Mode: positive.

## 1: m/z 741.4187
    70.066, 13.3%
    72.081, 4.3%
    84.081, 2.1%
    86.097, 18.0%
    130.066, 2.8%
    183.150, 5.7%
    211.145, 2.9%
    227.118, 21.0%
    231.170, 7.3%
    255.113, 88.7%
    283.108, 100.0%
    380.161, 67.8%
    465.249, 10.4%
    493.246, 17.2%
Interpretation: Ion formula probably C38H57N6O9+. Another ion of the same compound would help confirm this. RT = 4.7 min

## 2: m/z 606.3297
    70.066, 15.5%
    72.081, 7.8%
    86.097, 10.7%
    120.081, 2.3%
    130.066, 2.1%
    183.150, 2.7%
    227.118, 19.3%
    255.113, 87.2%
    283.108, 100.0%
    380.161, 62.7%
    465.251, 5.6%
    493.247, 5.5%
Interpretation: Fragments with one fitting formula: 86.097 C5H12N+, 72.081 C4H10N+, 70.066 C4H8N+. Often a marker: 70.066 (proline immonium); isomers are possible. No confident formula. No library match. RT = 4.7 min

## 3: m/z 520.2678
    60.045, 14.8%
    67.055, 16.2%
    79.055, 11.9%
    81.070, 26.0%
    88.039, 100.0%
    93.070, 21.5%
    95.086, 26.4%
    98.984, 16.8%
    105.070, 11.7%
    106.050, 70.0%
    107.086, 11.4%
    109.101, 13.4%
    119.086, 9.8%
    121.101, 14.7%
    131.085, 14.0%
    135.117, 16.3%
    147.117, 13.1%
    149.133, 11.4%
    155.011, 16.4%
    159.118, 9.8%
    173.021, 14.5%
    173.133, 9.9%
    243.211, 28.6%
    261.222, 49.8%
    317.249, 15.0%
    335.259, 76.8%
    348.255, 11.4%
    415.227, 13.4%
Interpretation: Probably LPS 18:3, C24H42NO9P, as [M+H]+. RT = 4.9 min

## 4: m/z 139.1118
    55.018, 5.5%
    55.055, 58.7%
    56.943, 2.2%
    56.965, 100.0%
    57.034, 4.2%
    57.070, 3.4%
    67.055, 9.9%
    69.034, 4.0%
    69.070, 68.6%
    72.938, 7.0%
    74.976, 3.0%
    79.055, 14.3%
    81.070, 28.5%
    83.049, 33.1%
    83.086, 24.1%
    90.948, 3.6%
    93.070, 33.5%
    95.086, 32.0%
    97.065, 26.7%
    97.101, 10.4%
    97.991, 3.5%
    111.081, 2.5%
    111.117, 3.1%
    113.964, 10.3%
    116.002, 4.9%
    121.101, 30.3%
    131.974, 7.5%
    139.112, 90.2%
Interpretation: Losses from the precursor: H2O to 121.101, C3H6 to 97.065, C2H6O to 93.070, C4H8 to 83.049. The ion is C9H15O+. RT = 5.0 min.
Candidates, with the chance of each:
  Trans,cis-2,6-Nonadienal, CCC=CCCC=CC=O as [M+H]+, p=5%
  4-Hydroxynonenal, CCCCCC(O)C=CC=O as [M+H-H2O]+, p=5%
  2-prop-2-enylcyclohexan-1-one, C=CCC1CCCCC1=O as [M+H]+, p=3%
  not listed, p=87%

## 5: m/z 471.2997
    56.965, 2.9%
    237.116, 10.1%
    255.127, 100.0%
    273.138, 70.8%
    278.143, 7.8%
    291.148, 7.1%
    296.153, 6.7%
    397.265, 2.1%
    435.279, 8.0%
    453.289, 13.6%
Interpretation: Losses from the precursor: H2O to 453.289. Ranked ion formulas (unconfirmed): C27H45NaO3P+ (85% of fragment height). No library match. RT = 5.0 min

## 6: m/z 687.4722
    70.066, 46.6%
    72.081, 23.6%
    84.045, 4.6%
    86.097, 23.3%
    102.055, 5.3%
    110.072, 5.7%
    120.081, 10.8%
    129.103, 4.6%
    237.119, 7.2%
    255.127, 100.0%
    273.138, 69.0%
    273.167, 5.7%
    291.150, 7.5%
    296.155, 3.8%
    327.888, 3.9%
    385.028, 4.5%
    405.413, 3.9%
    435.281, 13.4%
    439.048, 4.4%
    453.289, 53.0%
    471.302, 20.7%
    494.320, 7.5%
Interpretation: Fragments with one fitting formula: 120.081 C8H10N+, 110.072 C5H8N3+, 86.097 C5H12N+, 72.081 C4H10N+, 70.066 C4H8N+. Often a marker: 86.097 (leucine or isoleucine immonium), 70.066 (proline immonium); isomers are possible. No confident formula. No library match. RT = 5.0 min

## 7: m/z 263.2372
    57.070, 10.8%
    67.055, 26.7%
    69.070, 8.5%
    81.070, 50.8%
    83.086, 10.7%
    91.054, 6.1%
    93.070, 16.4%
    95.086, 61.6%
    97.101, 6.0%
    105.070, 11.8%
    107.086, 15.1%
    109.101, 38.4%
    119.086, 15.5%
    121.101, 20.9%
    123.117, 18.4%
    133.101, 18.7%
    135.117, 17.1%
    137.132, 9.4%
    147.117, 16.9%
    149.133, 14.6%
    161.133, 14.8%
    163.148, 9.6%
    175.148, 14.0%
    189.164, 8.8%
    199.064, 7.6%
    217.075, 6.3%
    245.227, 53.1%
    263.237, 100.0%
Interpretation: Losses from the precursor: H2O to 245.227. The ion is C18H31O+. Likely class: Fatty Acyls. RT = 5.1 min

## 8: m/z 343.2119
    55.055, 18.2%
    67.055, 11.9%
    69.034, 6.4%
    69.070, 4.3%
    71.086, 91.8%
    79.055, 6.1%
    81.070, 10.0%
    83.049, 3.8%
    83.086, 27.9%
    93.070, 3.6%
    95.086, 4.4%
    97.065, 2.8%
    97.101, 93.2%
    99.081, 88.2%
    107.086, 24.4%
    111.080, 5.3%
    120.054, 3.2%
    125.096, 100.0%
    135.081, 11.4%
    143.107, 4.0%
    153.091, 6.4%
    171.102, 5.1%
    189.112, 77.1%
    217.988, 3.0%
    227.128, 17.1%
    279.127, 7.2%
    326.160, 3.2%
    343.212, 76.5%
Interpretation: Fragments with one fitting formula: 125.096 C8H13O+, 99.081 C6H11O+, 97.101 C7H13+, 83.086 C6H11+, 71.086 C5H11+. Ranked ion formulas (unconfirmed): C18H31O6+ (93% of fragment height). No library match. RT = 5.2 min

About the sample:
Mass spectrometer: Q Exactive
Run type: medium control
Treatment: iron added
Data set: Cheese culture extracts 20190516
Tags: cheese, bacteria, siderophore
